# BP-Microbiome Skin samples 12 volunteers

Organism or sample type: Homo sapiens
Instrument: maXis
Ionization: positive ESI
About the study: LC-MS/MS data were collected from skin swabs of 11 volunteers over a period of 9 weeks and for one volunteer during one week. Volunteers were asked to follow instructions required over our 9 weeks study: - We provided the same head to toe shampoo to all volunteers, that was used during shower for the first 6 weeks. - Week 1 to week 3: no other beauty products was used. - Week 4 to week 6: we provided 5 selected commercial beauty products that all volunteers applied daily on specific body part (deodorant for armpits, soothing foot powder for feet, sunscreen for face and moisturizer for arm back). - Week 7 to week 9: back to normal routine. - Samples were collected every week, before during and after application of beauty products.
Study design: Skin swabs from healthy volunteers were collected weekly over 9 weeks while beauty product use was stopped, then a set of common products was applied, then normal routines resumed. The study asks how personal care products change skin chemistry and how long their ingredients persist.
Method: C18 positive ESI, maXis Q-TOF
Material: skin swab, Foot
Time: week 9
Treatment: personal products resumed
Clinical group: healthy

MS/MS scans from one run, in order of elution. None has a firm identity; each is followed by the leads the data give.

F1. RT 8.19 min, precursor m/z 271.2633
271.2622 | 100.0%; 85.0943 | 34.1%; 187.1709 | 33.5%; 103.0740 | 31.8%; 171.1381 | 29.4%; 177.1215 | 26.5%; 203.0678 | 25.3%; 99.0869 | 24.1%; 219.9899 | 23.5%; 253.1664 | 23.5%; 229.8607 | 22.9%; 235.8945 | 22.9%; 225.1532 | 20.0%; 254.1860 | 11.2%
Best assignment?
Best ion formula, uncertain: C17H35O2+. A better scan would help confirm this.

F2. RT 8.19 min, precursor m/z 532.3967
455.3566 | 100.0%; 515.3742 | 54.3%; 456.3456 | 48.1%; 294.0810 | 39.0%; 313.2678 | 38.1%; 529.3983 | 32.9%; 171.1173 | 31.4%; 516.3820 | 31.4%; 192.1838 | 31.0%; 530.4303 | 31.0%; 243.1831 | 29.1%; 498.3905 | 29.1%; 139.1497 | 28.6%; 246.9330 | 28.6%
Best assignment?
Best ion formula, uncertain: C32H54NO5+. A better scan would help confirm this.

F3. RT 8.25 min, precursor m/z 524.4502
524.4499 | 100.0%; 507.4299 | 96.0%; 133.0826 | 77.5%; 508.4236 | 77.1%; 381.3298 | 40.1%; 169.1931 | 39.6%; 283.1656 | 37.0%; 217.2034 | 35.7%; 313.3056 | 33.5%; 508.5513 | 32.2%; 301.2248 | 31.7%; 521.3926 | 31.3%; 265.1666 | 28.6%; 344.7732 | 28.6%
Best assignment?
Composition C28H62NO7+; not identified further. A better scan would help confirm this. Much of the strong signal is not assigned to this ion.

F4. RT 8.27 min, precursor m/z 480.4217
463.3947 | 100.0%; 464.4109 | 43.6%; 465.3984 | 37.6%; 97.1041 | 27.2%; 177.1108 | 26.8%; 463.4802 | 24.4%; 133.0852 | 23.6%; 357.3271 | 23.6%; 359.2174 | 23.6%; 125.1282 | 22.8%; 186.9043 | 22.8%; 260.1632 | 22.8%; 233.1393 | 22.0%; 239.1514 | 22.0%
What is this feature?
Composition C26H58NO6+; not identified further. A better scan would help confirm this.

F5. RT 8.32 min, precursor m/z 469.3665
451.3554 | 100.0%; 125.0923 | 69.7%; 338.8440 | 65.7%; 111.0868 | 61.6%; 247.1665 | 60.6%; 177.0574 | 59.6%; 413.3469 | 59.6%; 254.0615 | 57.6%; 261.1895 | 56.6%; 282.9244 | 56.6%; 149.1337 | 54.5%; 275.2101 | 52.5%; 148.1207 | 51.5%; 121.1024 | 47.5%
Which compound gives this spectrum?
Best ion formula, uncertain: C31H49O3+. Much of the strong signal is not assigned to this ion.

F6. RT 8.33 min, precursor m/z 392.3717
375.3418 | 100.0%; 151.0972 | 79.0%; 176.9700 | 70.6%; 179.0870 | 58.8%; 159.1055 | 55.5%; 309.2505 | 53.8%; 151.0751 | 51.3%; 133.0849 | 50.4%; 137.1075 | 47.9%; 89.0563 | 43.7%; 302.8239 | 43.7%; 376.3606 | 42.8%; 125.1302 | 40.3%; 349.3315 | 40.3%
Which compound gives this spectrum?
Best ion formula, uncertain: C22H50NO4+. A better scan would help confirm this.

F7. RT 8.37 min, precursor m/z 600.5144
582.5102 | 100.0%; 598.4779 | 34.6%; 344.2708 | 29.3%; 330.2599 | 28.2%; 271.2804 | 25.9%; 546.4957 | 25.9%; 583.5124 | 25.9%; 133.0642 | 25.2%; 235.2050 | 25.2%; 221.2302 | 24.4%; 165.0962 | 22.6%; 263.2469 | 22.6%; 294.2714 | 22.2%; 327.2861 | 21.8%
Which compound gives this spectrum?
Best ion formula, uncertain: C35H70NO6+. A better scan would help confirm this. Much of the strong signal is not assigned to this ion.

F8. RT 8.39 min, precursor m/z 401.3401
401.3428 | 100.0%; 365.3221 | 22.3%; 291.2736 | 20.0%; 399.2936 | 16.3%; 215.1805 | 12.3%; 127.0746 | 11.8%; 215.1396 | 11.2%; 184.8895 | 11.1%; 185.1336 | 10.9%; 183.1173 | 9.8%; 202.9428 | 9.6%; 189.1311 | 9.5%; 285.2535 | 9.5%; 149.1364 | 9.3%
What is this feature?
Best ion formula, uncertain: C27H45O2+.

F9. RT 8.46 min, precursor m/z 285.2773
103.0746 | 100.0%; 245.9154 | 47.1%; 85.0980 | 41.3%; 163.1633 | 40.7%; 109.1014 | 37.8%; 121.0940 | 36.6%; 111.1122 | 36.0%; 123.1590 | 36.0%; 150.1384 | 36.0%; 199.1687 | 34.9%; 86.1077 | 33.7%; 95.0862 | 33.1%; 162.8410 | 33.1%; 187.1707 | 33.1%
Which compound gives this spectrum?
No formula scored well. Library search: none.

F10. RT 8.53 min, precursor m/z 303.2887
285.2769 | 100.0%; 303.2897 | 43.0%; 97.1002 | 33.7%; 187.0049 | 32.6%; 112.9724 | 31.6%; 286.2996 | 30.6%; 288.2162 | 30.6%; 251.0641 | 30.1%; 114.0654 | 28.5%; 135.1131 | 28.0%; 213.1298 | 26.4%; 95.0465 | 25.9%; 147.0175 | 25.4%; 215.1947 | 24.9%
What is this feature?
Best ion formula, uncertain: C18H39O3+. Another ion of the same compound would help confirm this. Much of the strong signal is not assigned to this ion.

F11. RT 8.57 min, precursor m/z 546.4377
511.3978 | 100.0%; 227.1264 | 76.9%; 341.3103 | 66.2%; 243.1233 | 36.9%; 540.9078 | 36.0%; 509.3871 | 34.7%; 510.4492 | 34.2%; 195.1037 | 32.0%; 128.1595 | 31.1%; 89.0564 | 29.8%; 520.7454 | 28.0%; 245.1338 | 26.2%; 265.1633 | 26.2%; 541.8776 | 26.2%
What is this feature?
Neutral losses: H2O + NH3 to 511.3978. No formula scored well. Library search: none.

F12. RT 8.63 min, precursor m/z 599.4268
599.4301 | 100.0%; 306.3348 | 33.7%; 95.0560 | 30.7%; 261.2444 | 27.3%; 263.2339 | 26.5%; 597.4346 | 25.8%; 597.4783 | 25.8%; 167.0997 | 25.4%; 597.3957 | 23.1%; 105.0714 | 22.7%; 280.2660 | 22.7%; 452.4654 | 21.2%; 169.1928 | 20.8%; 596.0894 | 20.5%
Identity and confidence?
Best ion formula, uncertain: C35H60NaO6+. Another ion of the same compound would help confirm this. Much of the strong signal is not assigned to this ion.

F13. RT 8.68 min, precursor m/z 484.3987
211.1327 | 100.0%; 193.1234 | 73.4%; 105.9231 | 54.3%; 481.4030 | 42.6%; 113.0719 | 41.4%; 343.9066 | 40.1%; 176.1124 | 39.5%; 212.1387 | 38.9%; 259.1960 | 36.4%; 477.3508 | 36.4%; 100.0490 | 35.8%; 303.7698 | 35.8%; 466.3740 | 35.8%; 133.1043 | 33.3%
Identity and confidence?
Best ion formula, uncertain: C28H54NO5+. Much of the strong signal is not assigned to this ion.

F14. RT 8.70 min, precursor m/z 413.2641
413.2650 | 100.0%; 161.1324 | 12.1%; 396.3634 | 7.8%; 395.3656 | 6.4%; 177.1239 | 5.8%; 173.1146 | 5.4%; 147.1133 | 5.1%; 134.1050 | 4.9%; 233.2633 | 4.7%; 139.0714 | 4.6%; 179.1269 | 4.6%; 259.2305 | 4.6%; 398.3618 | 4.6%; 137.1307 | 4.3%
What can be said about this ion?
Composition C24H38NaO4+; not identified further. A better scan would help confirm this.

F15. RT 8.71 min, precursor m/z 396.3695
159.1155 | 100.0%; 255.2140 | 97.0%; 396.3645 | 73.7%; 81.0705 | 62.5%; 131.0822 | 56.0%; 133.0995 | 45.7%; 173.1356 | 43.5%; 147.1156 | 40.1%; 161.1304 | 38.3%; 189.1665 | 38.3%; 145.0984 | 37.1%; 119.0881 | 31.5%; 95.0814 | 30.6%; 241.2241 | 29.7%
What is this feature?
Best ion formula, uncertain: C29H47+. What was isolated is the M+1 isotope of that ion.

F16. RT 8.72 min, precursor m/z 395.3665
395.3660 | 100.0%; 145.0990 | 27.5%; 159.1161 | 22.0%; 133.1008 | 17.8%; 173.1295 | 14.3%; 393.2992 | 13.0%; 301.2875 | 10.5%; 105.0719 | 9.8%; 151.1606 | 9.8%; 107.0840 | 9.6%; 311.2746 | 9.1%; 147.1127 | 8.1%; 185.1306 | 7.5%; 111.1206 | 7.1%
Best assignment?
Best ion formula, uncertain: C29H47+.

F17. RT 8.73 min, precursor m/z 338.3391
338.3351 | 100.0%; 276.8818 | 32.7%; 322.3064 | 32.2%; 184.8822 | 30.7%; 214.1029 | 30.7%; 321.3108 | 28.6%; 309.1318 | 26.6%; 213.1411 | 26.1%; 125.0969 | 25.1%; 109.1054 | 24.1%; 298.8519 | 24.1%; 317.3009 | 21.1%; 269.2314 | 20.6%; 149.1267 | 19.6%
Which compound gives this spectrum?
Neutral losses: NH3 to 321.3108. Low-mass fragments fit 125.0969 C8H13O+. No formula scored well. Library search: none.

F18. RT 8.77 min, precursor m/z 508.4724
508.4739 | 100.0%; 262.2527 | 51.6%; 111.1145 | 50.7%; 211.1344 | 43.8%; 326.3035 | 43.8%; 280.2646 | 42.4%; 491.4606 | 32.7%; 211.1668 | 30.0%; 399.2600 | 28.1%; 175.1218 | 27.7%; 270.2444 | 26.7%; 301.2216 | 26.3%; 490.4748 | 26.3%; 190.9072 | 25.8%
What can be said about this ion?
Best ion formula, uncertain: C32H62NO3+. A better scan would help confirm this. Much of the strong signal is not assigned to this ion.

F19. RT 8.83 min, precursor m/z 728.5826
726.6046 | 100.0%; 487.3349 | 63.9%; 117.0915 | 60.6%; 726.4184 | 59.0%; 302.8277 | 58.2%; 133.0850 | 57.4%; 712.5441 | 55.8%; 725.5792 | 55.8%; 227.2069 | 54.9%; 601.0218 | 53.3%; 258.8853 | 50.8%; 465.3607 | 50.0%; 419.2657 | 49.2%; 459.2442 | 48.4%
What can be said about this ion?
Best ion formula, uncertain: C38H82NO11+. A better scan would help confirm this. Much of the strong signal is not assigned to this ion.

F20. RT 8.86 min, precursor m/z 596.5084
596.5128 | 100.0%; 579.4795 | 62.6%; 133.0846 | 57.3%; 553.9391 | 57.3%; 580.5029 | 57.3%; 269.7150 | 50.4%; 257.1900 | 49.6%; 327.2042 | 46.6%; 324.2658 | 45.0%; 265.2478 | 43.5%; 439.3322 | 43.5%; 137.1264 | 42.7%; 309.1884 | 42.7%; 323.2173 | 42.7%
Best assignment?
Composition C32H70NO8+; not identified further. A better scan would help confirm this. Much of the strong signal is not assigned to this ion.

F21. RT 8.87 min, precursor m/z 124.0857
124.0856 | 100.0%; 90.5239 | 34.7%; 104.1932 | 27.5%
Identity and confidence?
Best ion formula, uncertain: C6H10N3+. A better scan would help confirm this.

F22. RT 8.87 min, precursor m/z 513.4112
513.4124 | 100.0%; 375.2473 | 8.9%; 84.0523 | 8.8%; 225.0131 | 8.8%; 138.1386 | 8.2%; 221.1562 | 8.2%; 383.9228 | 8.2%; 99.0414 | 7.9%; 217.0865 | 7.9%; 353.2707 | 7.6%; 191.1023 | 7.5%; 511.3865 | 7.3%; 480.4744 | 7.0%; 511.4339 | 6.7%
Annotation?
Composition C28H58NaO6+; not identified further. Another ion of the same compound would help confirm this.

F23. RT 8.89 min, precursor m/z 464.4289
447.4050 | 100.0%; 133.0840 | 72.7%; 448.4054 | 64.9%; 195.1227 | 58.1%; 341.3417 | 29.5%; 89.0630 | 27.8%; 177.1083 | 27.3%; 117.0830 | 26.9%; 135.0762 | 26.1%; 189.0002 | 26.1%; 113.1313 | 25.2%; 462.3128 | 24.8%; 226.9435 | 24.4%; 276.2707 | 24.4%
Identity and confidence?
Best ion formula, uncertain: C26H58NO5+. Much of the strong signal is not assigned to this ion.

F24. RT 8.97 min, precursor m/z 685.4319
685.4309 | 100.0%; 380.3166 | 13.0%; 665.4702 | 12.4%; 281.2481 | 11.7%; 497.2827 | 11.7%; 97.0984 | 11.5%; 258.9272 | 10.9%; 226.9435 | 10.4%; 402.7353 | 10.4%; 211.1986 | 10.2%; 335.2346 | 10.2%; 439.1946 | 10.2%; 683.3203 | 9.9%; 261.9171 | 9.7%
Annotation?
Best ion formula, uncertain: C42H63NaO4P+. Another ion of the same compound would help confirm this.

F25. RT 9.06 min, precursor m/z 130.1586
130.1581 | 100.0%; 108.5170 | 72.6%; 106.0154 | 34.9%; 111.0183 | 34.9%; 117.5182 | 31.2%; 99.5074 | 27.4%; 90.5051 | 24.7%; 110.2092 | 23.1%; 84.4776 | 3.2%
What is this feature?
Best ion formula, uncertain: C8H20N+. A better scan would help confirm this. Much of the strong signal is not assigned to this ion.

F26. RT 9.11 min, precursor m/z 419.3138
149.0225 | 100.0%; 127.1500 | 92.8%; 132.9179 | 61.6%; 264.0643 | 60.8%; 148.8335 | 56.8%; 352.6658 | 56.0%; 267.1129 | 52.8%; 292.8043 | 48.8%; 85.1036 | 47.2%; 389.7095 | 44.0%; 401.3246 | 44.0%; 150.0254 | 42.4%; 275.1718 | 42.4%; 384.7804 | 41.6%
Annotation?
Best ion formula, uncertain: C26H43O4+. A better scan would help confirm this. Much of the strong signal is not assigned to this ion.

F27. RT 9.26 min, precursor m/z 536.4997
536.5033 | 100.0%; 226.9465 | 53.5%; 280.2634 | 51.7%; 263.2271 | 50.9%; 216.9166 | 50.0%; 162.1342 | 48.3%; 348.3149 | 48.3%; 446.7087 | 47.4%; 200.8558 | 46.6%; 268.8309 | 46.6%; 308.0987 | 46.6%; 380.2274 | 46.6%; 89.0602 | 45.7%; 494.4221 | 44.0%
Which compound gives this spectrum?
Best ion formula, uncertain: C34H66NO3+. A better scan would help confirm this. Much of the strong signal is not assigned to this ion.

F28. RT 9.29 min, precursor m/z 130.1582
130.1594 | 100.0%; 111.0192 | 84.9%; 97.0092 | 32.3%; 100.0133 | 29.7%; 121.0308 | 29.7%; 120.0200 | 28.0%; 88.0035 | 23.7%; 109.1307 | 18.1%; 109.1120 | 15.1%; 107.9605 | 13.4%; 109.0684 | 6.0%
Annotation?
Best ion formula, uncertain: C8H20N+. A better scan would help confirm this. Much of the strong signal is not assigned to this ion.

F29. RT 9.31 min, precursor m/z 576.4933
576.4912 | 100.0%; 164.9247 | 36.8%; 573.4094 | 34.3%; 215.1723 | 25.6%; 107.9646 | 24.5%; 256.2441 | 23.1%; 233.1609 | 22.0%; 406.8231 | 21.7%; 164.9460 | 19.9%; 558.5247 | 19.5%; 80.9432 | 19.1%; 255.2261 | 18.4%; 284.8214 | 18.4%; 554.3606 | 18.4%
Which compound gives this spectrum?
Best ion formula, uncertain: C34H67NNaO4+. Another ion of the same compound would help confirm this. Much of the strong signal is not assigned to this ion.
